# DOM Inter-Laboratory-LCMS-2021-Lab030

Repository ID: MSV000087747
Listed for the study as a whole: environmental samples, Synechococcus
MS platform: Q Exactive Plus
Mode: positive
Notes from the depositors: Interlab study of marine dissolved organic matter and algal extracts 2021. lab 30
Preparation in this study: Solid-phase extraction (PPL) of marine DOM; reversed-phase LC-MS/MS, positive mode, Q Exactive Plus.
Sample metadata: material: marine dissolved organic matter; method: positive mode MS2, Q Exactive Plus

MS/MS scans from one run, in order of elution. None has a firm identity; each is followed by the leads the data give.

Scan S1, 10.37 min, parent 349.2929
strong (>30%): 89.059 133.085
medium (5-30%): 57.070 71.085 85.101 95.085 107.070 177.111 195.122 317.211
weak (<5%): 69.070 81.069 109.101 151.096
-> Tentatively 2-[2-[2-(2-undecoxyethoxy)ethoxy]ethoxy]ethanol, CCCCCCCCCCCOCCOCCOCCOCCO or a related isomer (C19H40O5, [M+H]+). Likely class: Organooxygen compounds.
Peak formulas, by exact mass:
195.122 = C8H19O5+ (C11H22 lost)
151.096 = C6H15O4+ (C13H26O lost)
109.101 = C8H13+
107.070 = C4H11O3+
95.085 = C7H11+
85.101 = C6H13+
81.069 = C6H9+
71.085 = C5H11+
69.070 = C5H9+
57.070 = C4H9+
Chance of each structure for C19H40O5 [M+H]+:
2-[2-[2-(2-undecoxyethoxy)ethoxy]ethoxy]ethanol, CCCCCCCCCCCOCCOCCOCCOCCO, p=0.53
2-[2-[2-[2-(3-methyldecoxy)ethoxy]ethoxy]ethoxy]ethanol, CCCCCCCC(C)CCOCCOCCOCCOCCO, p=0.05
other, p=0.42

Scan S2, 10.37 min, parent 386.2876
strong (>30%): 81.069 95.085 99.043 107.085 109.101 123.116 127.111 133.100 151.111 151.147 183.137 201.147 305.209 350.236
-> Best ion formula, uncertain: C21H40NO5+.
Peak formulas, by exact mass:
305.209 = C19H29O3+ (C2H11NO2 lost)
201.147 = C11H21O3+ (C10H19NO2 lost)
183.137 = C11H19O2+
151.147 = C11H19+
151.111 = C10H15O+
133.100 = C10H13+
127.111 = C8H15O+
123.116 = C9H15+
109.101 = C8H13+
107.085 = C8H11+
99.043 = C5H7O2+
95.085 = C7H11+
81.069 = C6H9+

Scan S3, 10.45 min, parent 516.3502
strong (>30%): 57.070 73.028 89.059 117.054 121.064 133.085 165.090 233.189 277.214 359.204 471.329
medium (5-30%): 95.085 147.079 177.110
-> Likely formula C27H46O8 ([M+NH4]+, ion C27H50NO8+).
Peak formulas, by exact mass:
471.329 = C26H47O7+ (CH3NO lost)
359.204 = C18H31O7+ (C9H19NO lost)
277.214 = C18H29O2+
233.189 = C16H25O+
165.090 = C10H13O2+
147.079 = C10H11O+
121.064 = C8H9O+
117.054 = C5H9O3+
95.085 = C7H11+
73.028 = C3H5O2+
57.070 = C4H9+
Chance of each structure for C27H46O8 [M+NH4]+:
CC(C)(C)CC(C)(C)c1ccc(OCCOCCOCCOCCOCCOCCOC=O)cc1 (in silico), p=0.16
other, p=0.84

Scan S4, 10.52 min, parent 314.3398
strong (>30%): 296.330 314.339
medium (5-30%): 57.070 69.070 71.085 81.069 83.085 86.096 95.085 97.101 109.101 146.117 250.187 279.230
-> A weak lead: SPB 20:0;O, C20H43NO, [M+H]+.
Peak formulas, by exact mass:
314.339 = C20H44NO+ precursor
296.330 = C20H42N+ (H2O lost)
109.101 = C8H13+
97.101 = C7H13+
95.085 = C7H11+
86.096 = C5H12N+
83.085 = C6H11+
81.069 = C6H9+
71.085 = C5H11+
69.070 = C5H9+
57.070 = C4H9+

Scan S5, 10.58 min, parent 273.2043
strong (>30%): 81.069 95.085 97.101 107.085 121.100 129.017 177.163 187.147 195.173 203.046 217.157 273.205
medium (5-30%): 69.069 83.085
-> Tentatively 14-methoxy-14-oxotetradecanoic acid, COC(=O)CCCCCCCCCCCCC(=O)O or a related isomer (C15H28O4, [M+H]+). Likely class: Fatty Acyls.
Peak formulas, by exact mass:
273.205 = C15H29O4+ precursor
195.173 = C13H23O+ (C2H6O3 lost)
187.147 = C14H19+ (CH10O4 lost)
177.163 = C13H21+ (C2H8O4 lost)
121.100 = C9H13+ (C6H16O4 lost)
107.085 = C8H11+ (C7H18O4 lost)
97.101 = C7H13+ (C8H16O4 lost)
95.085 = C7H11+ (C8H18O4 lost)
83.085 = C6H11+ (C9H18O4 lost)
81.069 = C6H9+ (C9H20O4 lost)
69.069 = C5H9+
Chance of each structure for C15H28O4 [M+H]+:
14-methoxy-14-oxotetradecanoic acid, COC(=O)CCCCCCCCCCCCC(=O)O, p=0.43
Pentadecanedioic acid, O=C(O)CCCCCCCCCCCCCC(=O)O, p=0.06
other, p=0.51

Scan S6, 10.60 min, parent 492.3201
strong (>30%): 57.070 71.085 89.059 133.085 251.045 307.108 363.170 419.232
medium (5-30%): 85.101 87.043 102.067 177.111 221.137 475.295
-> Best ion formula, uncertain: C28H47NO4P+. The call may need more than this one scan.
Peak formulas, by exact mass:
475.295 = C28H44O4P+ (NH3 lost)
419.232 = C24H36O4P+ (C4H11N lost)
363.170 = C20H28O4P+ (C8H19N lost)
307.108 = C16H20O4P+ (C12H27N lost)
251.045 = C12H12O4P+
85.101 = C6H13+
71.085 = C5H11+
57.070 = C4H9+
Chance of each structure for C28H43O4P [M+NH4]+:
bis(2,4-ditert-butylphenyl) hydrogen phosphate, CC(C)(C)c1ccc(OP(=O)(O)Oc2ccc(C(C)(C)C)cc2C(C)(C)C)c(C(C)(C)C)c1, p=0.15
bis(2,6-ditert-butylphenyl) hydrogen phosphate, CC(C)(C)c1cccc(C(C)(C)C)c1OP(=O)(O)Oc1c(C(C)(C)C)cccc1C(C)(C)C, p=0.04
other, p=0.81

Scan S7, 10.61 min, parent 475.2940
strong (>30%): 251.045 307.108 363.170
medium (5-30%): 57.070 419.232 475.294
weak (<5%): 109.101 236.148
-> Tentatively bis(2,4-ditert-butylphenyl) hydrogen phosphate, CC(C)(C)c1ccc(OP(=O)(O)Oc2ccc(C(C)(C)C)cc2C(C)(C)C)c(C(C)(C)C)c1 (C28H43O4P, [M+H]+). Likely class: Organic phosphoric acids and derivatives.
Peak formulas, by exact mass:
475.294 = C28H44O4P+ precursor
419.232 = C24H36O4P+ (C4H8 lost)
363.170 = C20H28O4P+ (C8H16 lost)
307.108 = C16H20O4P+ (C12H24 lost)
251.045 = C12H12O4P+
109.101 = C8H13+
57.070 = C4H9+
Chance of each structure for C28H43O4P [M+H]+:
bis(2,4-ditert-butylphenyl) hydrogen phosphate, CC(C)(C)c1ccc(OP(=O)(O)Oc2ccc(C(C)(C)C)cc2C(C)(C)C)c(C(C)(C)C)c1, p=0.57
other, p=0.43

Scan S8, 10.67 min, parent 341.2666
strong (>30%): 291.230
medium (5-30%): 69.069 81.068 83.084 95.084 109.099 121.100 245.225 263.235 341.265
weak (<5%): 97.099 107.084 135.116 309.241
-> Likely formula C20H36O4 ([M+H]+, ion C20H37O4+).
Peak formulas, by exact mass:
341.265 = C20H37O4+ precursor
309.241 = C19H33O3+ (CH4O lost)
291.230 = C19H31O2+ (CH6O2 lost)
263.235 = C18H31O+ (C2H6O3 lost)
245.225 = C18H29+ (C2H8O4 lost)
135.116 = C10H15+
121.100 = C9H13+
69.069 = C5H9+

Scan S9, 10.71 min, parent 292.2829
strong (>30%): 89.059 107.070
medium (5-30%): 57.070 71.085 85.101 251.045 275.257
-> Tentatively 2-(2-dodecoxyethoxy)ethanol, CCCCCCCCCCCCOCCOCCO or a related isomer (C16H34O3, [M+NH4]+). Likely class: Organooxygen compounds.
Peak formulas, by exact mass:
275.257 = C16H35O3+ (NH3 lost)
107.070 = C4H11O3+ (C12H27N lost)
85.101 = C6H13+
71.085 = C5H11+
57.070 = C4H9+
Chance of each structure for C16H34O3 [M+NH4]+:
2-(2-dodecoxyethoxy)ethanol, CCCCCCCCCCCCOCCOCCO, p=0.57
other, p=0.43

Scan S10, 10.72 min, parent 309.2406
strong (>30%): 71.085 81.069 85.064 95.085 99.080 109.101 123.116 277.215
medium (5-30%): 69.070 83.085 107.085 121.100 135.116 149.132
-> A weak lead: FA 18:3;O methyl ester, C19H32O3, [M+H]+.
Peak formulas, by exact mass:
277.215 = C18H29O2+ (CH4O lost)
149.132 = C11H17+ (C8H16O3 lost)
135.116 = C10H15+ (C9H18O3 lost)
123.116 = C9H15+ (C10H18O3 lost)
121.100 = C9H13+ (C10H20O3 lost)
109.101 = C8H13+
107.085 = C8H11+
99.080 = C6H11O+
95.085 = C7H11+
85.064 = C5H9O+
83.085 = C6H11+
81.069 = C6H9+
71.085 = C5H11+
69.070 = C5H9+

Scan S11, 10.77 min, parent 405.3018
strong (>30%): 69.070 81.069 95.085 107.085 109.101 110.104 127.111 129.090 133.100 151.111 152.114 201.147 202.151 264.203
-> Fragments with one fitting formula: 151.111 C10H15O+, 133.100 C10H13+, 129.090 C7H13O2+, 127.111 C8H15O+, 109.101 C8H13+, 107.085 C8H11+, 95.085 C7H11+, 81.069 C6H9+, 69.070 C5H9+.

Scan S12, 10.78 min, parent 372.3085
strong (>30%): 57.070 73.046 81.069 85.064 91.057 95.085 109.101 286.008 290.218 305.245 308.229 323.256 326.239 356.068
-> Best ion formula, uncertain: C21H42NO4+.
Peak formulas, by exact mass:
323.256 = C20H35O3+ (CH7NO lost)
305.245 = C20H33O2+ (CH9NO2 lost)
109.101 = C8H13+
95.085 = C7H11+
85.064 = C5H9O+
81.069 = C6H9+
57.070 = C4H9+

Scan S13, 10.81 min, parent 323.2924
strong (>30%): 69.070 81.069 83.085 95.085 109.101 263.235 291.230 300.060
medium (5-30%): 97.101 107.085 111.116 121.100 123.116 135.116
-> Composition C21H39O2+; not identified further. Likely class: Fatty Acyls.
Peak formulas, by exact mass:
263.235 = C18H31O+ (C3H8O lost)
135.116 = C10H15+ (C11H24O2 lost)
123.116 = C9H15+
121.100 = C9H13+
111.116 = C8H15+
109.101 = C8H13+
107.085 = C8H11+
97.101 = C7H13+
95.085 = C7H11+
83.085 = C6H11+
81.069 = C6H9+
69.070 = C5H9+

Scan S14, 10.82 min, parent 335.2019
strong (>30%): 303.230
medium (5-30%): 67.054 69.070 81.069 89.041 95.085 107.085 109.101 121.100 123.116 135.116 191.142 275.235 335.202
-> Tentative formulas, best first: C20H31O2S+ (100% of fragment height). Fragments with one fitting formula: 135.116 C10H15+, 123.116 C9H15+, 121.100 C9H13+, 109.101 C8H13+, 107.085 C8H11+, 95.085 C7H11+, 81.069 C6H9+, 69.070 C5H9+, 67.054 C5H7+.

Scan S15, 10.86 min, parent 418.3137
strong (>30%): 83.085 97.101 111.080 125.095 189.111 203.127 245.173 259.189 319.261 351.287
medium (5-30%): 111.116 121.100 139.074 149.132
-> Likely formula C22H40O6 ([M+NH4]+, ion C22H44NO6+). Likely class: Fatty Acyls.
Peak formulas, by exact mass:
319.261 = C21H35O2+ (CH9NO4 lost)
259.189 = C14H27O4+ (C8H17NO2 lost)
245.173 = C13H25O4+ (C9H19NO2 lost)
203.127 = C10H19O4+
189.111 = C9H17O4+
149.132 = C11H17+
139.074 = C8H11O2+
125.095 = C8H13O+
121.100 = C9H13+
111.116 = C8H15+
111.080 = C7H11O+
97.101 = C7H13+
83.085 = C6H11+
